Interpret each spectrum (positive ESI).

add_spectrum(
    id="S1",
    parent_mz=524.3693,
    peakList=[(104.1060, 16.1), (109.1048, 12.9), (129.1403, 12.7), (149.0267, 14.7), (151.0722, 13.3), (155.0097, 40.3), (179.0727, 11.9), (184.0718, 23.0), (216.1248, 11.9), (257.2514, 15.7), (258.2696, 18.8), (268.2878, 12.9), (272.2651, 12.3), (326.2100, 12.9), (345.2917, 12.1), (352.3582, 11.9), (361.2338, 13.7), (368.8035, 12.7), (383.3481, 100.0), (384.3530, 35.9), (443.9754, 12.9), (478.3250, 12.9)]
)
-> Ion formula probably C26H55NO7P+. Retention time: 474 s.

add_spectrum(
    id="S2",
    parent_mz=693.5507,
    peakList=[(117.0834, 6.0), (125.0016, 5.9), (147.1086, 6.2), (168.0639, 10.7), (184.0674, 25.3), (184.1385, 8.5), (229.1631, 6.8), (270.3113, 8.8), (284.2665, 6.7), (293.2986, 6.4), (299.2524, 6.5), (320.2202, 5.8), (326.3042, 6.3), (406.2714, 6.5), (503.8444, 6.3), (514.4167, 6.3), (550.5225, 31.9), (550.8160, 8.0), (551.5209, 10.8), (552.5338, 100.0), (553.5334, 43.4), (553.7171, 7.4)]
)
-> Neutral losses: C2H8NO4P to 552.5338. Retention time: 451 s.

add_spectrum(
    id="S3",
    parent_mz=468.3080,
    peakList=[(72.0242, 7.5), (98.1053, 7.8), (112.1107, 7.6, "C7H14N+"), (137.1310, 14.3, "C10H17+"), (155.0129, 8.7), (184.0706, 7.2), (242.2852, 7.6), (258.2732, 7.5), (271.2715, 8.3), (286.1830, 9.2), (296.2886, 20.9), (296.3438, 8.0), (297.2945, 8.0), (299.3285, 7.4, "C20H43O+"), (322.3038, 8.5), (327.2883, 100.0, "C20H39O3+"), (328.2905, 18.6), (329.2901, 7.5), (335.2376, 7.2), (401.1991, 7.2), (429.3954, 8.6), (465.3340, 7.5)]
)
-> Ion formula probably C22H47NO7P+. Confidence 0.78. Retention time: 413 s.

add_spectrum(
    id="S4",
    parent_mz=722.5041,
    peakList=[(111.0440, 12.4, "C6H7O2+"), (131.0723, 18.5, "C9H9N+•"), (133.0853, 44.8), (177.1156, 31.9), (184.0730, 100.0, "C5H15NO4P+"), (211.1305, 11.3), (219.1237, 14.3, "C13H17NO2+•"), (247.1993, 16.3), (255.1562, 15.8), (265.1624, 17.9), (279.1596, 12.2, "C16H23O4+"), (291.2335, 29.4), (292.2331, 16.1), (309.1863, 15.1), (317.2429, 13.6), (335.2534, 13.1), (341.3030, 17.4, "C21H41O3+"), (386.1013, 12.0), (580.5458, 22.0, "C40H70NO+"), (705.4746, 11.8), (720.5532, 12.5), (720.6021, 11.7)]
)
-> Ion formula probably C41H73NO7P+. A better scan would help confirm this. Confidence 0.69. Retention time: 423 s.

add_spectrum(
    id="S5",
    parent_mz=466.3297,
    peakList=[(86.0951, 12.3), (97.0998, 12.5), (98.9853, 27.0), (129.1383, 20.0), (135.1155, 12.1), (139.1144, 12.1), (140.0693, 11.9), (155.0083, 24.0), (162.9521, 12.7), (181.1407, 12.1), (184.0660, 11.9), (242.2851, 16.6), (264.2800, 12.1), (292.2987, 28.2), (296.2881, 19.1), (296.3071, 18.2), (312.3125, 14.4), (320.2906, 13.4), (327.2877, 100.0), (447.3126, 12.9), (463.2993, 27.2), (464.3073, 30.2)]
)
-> Low-mass fragments fit 129.1383 C7H17N2+, 97.0998 C7H13+, 86.0951 C5H12N+. Retention time: 412 s.

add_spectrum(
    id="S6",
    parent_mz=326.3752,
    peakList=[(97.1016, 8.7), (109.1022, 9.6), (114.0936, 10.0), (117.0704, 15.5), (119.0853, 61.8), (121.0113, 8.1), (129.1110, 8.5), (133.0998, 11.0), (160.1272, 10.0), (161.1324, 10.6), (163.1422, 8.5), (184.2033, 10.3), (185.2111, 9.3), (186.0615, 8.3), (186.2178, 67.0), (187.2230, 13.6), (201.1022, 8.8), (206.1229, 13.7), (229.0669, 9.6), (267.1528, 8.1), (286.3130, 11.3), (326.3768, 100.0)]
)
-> Ion formula probably C22H48N+. Retention time: 448 s.

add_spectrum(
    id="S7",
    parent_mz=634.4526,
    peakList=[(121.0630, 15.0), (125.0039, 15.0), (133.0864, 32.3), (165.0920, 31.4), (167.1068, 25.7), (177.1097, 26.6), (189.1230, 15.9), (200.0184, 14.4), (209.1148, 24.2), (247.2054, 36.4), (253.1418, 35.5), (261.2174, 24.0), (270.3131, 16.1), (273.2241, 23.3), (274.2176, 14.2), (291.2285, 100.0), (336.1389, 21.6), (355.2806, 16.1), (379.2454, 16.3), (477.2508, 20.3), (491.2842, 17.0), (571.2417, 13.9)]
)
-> Ion formula C33H64NO10+; adduct and structure open. A better scan would help confirm this. Some main peaks are unassigned, so the spectrum may be mixed. Retention time: 424 s.

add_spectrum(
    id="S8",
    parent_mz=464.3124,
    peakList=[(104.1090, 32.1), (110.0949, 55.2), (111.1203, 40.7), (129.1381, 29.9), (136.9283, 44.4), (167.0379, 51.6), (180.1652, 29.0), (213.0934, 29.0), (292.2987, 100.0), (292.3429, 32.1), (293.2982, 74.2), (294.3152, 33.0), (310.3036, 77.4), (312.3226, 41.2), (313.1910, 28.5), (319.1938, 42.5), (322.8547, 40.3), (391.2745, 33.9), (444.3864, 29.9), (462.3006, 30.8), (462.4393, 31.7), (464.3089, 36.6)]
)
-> Ion formula probably C23H47NO6P+. A better scan would help confirm this. Retention time: 416 s.

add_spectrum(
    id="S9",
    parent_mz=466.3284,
    peakList=[(95.0887, 7.5), (123.1175, 7.7, "C9H15+"), (124.9950, 7.2), (140.0725, 8.0), (155.0136, 10.1), (162.9454, 7.6), (234.1799, 7.4), (257.0031, 7.4), (282.1949, 10.7), (282.6860, 7.9), (294.3136, 100.0, "C20H40N+"), (295.2051, 9.4), (295.3181, 12.7), (312.3221, 26.9), (312.3789, 8.0), (313.3266, 8.8), (322.3063, 7.6), (392.2897, 8.4, "C20H43NO4P+ (loss of C3H6O2)"), (393.4048, 7.5), (448.3193, 10.6, "C23H47NO5P+ (loss of H2O)"), (464.3054, 12.6), (466.3249, 15.2, "C23H49NO6P+ precursor")]
)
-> Tentatively the lipid LPE O-18:1 (C23H48NO6P, [M+H]+). Confidence 0.65. Retention time: 444 s.

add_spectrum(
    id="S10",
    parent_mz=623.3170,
    peakList=[(109.1065, 14.7), (176.9866, 16.0), (203.0494, 13.5), (243.1318, 14.3), (265.0100, 18.1), (265.0388, 12.8), (278.2318, 13.9), (283.0222, 17.7), (310.3166, 14.9), (313.3525, 17.0), (321.2398, 100.0), (322.2408, 98.3), (323.2538, 23.0, "C18H36NaO3+"), (341.2373, 19.0), (341.3040, 69.1, "C21H41O3+"), (344.2218, 12.6), (352.3035, 35.4), (365.8434, 13.0), (404.2550, 13.0, "C24H36O5+•"), (443.2528, 42.5, "C21H41NaO6P+"), (444.2578, 22.7), (623.3191, 55.8, "C27H53NaO12P+ precursor")]
)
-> Tentatively the lipid LPI 18:0 (C27H53O12P, [M+Na]+). This ion alone may not settle the call. Confidence 0.51. Retention time: 415 s.

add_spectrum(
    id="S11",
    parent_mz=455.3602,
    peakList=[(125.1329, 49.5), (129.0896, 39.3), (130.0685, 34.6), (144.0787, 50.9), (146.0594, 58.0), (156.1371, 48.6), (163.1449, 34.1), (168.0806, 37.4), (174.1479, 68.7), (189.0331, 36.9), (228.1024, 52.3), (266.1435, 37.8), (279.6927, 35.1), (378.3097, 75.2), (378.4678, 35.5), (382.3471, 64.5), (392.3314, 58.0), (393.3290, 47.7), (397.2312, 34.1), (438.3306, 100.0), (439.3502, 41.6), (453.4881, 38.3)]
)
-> Ion formula probably C29H47N2O2+. Retention time: 479 s.

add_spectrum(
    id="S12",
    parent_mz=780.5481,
    peakList=[(133.1030, 4.8), (146.9807, 13.3), (184.0724, 100.0, "C5H15NO4P+"), (185.0737, 9.4), (195.1476, 4.8), (256.1205, 5.0), (270.3143, 11.5, "C18H40N+"), (324.3238, 4.7, "C21H42NO+"), (339.2865, 6.7, "C21H39O3+"), (361.2718, 11.1, "C23H37O3+"), (362.2883, 5.3, "C19H40NO5+"), (425.2049, 7.6, "C22H34O6P+"), (431.2417, 4.9), (447.3238, 5.0, "C24H48O5P+"), (462.7120, 6.2), (508.5668, 4.6), (566.5605, 5.1), (597.4897, 7.1), (721.4846, 9.6), (721.5468, 4.8, "C43H78O6P+ (loss of CHNO2)"), (777.6620, 5.9), (780.5544, 6.4, "C44H79NO8P+ precursor")]
)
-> Probably PC 36:5, C44H78NO8P, as [M+H]+. Confidence 0.83. Retention time: 455 s.

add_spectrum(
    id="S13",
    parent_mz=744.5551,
    peakList=[(112.0054, 5.0), (123.1153, 11.3, "C9H15+"), (138.0546, 6.0, "C7H8NO2+"), (177.1680, 5.1), (184.0715, 100.0, "C5H15NO4P+"), (185.0776, 14.2), (186.0757, 4.8), (204.0855, 11.2, "C8H14NO5+"), (263.2337, 5.4), (264.2678, 5.1, "C18H34N+"), (306.3058, 6.9), (407.2220, 4.6), (425.3021, 5.5, "C21H46O6P+"), (435.7003, 5.9), (472.2031, 6.0), (519.3435, 5.1, "C27H52O7P+"), (574.5153, 5.1, "C37H68NO3+"), (603.5319, 28.4, "C39H71O4+"), (604.5318, 8.5), (605.5515, 22.2, "C39H73O4+"), (606.5663, 15.9), (742.5719, 4.8)]
)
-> Ion formula probably C41H79NO8P+. A better scan would help confirm this. Confidence 0.75. Retention time: 437 s.

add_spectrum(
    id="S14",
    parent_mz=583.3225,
    peakList=[(95.0861, 13.7, "C7H11+"), (98.9878, 17.3), (111.1179, 6.7), (133.0965, 7.5), (155.0091, 100.0, "C3H8O5P+"), (159.0801, 7.3, "C11H11O+"), (163.1729, 6.8), (182.0836, 7.4), (184.0686, 8.3), (242.2836, 54.8), (243.2907, 9.9), (244.2883, 6.7), (267.2666, 14.7, "C18H35O+"), (286.3092, 11.0), (313.3590, 11.3), (317.2041, 6.8), (341.3019, 27.3, "C21H41O3+"), (342.3113, 14.3), (365.1429, 7.0), (382.1118, 6.7), (491.4680, 8.6), (581.3925, 7.4)]
)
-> Ion formula probably C27H52O11P+. This ion alone may not settle the call. Confidence 0.59. Retention time: 413 s.

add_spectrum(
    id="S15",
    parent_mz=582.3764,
    peakList=[(105.0400, 10.7), (111.1172, 10.3, "C8H15+"), (122.0610, 10.7), (133.0884, 9.9), (155.0092, 25.2, "C3H8O5P+"), (157.1277, 14.3), (184.0692, 13.5), (190.0415, 9.9), (211.0929, 9.9), (242.0323, 9.7), (258.2793, 13.0, "C16H36NO+"), (269.1515, 10.3), (273.1714, 10.5, "C17H23NO2+•"), (286.3113, 42.5, "C18H40NO+"), (286.3441, 13.3), (305.3182, 10.3, "C22H41+"), (326.2246, 14.0), (383.1847, 10.3), (397.3634, 100.0, "C25H49O3+"), (398.3730, 26.8), (441.3156, 9.9), (541.3244, 11.3)]
)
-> Tentatively the lipid PS O-22:0 (C28H56NO9P, [M+H]+). A better scan would help confirm this. Confidence 0.53. Retention time: 484 s.

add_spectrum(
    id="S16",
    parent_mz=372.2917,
    peakList=[(72.0950, 12.8), (95.0864, 19.9), (102.0540, 19.9, "C4H8NO2+"), (109.1006, 15.3, "C8H13+"), (112.1106, 10.9, "C7H14N+"), (121.1004, 15.0, "C9H13+"), (123.1153, 15.7, "C9H15+"), (135.1171, 21.6, "C10H15+"), (137.1322, 11.2, "C10H17+"), (145.0329, 11.4), (181.1610, 13.1), (184.9488, 11.4), (207.1861, 10.6), (214.0056, 11.6), (229.0940, 10.7), (268.2988, 100.0, "C18H38N+"), (269.2990, 24.4), (325.3203, 12.3), (326.2861, 23.2, "C20H40NS+ (loss of CH2O2)"), (327.3042, 12.6), (334.2553, 10.9), (370.3235, 15.8)]
)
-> Ion C21H42NO2S+, likely [M+H]+ of C21H41NO2S; structure open. A better scan would help confirm this. Confidence 0.82. Retention time: 486 s.
Ranked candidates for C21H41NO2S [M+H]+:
CCCCCCCCCCCCCCCCCC1NC(C(=O)O)CS1 (in silico) 0.18
none of these 0.82

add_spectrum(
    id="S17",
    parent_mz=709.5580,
    peakList=[(104.1074, 3.7), (107.0481, 3.7), (130.0841, 3.9), (184.0718, 100.0, "C5H15NO4P+"), (185.0750, 15.2), (186.0780, 7.4), (294.2732, 3.8), (299.2628, 4.1), (350.1740, 4.4), (350.2828, 3.8), (351.2454, 8.9), (353.2615, 30.0), (354.2668, 9.3), (355.2664, 5.6), (356.1663, 4.1), (377.2522, 3.9), (379.2798, 39.3), (380.2823, 7.2), (564.5332, 10.4), (565.5352, 23.9, "C40H69O+"), (566.5477, 32.1), (567.5517, 8.7)]
)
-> Tentatively the lipid SM 36:3;O2 (C41H79N2O6P, [M+H-H2O]+). Confidence 0.58. Retention time: 484 s.

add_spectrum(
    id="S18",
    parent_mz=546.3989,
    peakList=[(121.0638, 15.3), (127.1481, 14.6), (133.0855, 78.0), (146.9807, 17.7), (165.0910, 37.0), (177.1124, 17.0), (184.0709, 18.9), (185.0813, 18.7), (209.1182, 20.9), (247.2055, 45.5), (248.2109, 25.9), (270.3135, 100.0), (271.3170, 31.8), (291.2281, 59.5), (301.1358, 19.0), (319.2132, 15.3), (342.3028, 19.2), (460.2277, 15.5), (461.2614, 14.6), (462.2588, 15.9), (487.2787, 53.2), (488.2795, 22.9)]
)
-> Ion formula probably C29H56NO8+. Retention time: 426 s.

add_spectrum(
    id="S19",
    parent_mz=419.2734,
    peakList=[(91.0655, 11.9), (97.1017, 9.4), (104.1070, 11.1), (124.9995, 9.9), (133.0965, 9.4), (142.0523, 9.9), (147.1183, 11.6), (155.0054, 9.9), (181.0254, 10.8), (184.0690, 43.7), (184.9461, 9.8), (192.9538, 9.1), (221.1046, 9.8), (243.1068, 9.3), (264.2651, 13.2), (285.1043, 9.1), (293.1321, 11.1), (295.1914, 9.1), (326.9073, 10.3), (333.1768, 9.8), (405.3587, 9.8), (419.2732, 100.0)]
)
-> Low-mass fragments fit 133.0965 C5H13N2O2+, 104.1070 C5H14NO+, 97.1017 C7H13+. Often a marker: 104.1070 (choline); isomers are possible. Retention time: 422 s.

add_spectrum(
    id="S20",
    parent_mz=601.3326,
    peakList=[(98.9885, 6.9), (147.1062, 6.5), (152.0144, 8.5), (155.0092, 20.8, "C3H8O5P+"), (156.0166, 6.6), (175.1074, 6.9), (209.0386, 6.8), (250.1905, 6.9), (267.2698, 10.6), (281.1872, 7.4), (285.2889, 7.8), (300.2835, 9.2), (305.2094, 6.6, "C19H29O3+"), (317.0578, 6.8), (322.2736, 7.5), (331.2227, 9.0), (341.3030, 100.0, "C21H41O3+"), (342.3072, 28.1), (347.2167, 6.6), (359.3021, 6.9), (461.2668, 9.4), (536.3788, 7.7)]
)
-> Tentatively the lipid LPI 18:0 (C27H53O12P, [M+H]+). A better scan would help confirm this. Confidence 0.53. Retention time: 409 s.

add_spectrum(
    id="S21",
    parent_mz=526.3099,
    peakList=[(104.1012, 11.4), (106.0481, 15.9), (141.0671, 17.3, "C4H14O3P+"), (149.1312, 11.1, "C11H17+"), (153.9988, 11.1), (155.0120, 26.6), (158.1186, 11.4), (166.0912, 11.1), (173.0198, 19.5, "C3H10O6P+"), (184.0726, 100.0, "C5H15NO4P+"), (271.1905, 11.4, "C15H27O4+"), (275.2420, 11.2), (286.3079, 15.7, "C18H40NO+"), (296.2492, 12.3), (321.1851, 11.1), (339.2917, 22.3), (341.3047, 82.9, "C21H41O3+"), (342.3065, 18.8), (354.2959, 18.2), (361.2756, 16.1), (465.2496, 14.1), (471.2745, 11.1, "C24H42NO6P+•")]
)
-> Tentatively the lipid LPS 18:0 (C24H48NO9P, [M+H]+). Confidence 0.58. Retention time: 409 s.

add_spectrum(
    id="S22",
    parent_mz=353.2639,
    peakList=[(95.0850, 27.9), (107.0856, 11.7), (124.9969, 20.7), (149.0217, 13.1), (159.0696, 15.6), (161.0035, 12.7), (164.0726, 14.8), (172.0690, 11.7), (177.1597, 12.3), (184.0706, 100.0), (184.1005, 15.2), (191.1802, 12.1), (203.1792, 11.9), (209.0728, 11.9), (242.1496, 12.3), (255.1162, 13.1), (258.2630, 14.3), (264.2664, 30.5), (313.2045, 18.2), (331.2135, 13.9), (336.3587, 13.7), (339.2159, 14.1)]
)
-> Low-mass fragments fit 107.0856 C8H11+, 95.0850 C7H11+. Retention time: 476 s.

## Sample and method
Organism: Homo sapiens
Instrument: maXis
Sample: clinical group: cystic fibrosis; material: cystic fibrosis sputum; dose: pH 8; treatment: culture in medium at set pH
Dataset: WinCF pH Experiment Dec 2015
